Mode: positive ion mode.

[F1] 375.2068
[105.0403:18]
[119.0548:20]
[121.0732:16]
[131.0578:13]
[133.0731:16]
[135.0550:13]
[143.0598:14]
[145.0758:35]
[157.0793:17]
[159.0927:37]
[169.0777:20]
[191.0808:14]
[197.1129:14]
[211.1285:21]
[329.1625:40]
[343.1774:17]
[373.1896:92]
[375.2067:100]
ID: By mass alone: 145.0758 C9H9N2+, 135.0550 C7H7N2O+. Elutes at 162 s.

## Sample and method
Organism: Lobophytum sp.
MS platform: maXis
Study design: Extracts of soft corals of the genus Lobophytum collected at Sabang Island were profiled by LC-MS/MS for diterpenes (cembranoids) and analysed by molecular networking.
Sample metadata: material: soft coral extract
Data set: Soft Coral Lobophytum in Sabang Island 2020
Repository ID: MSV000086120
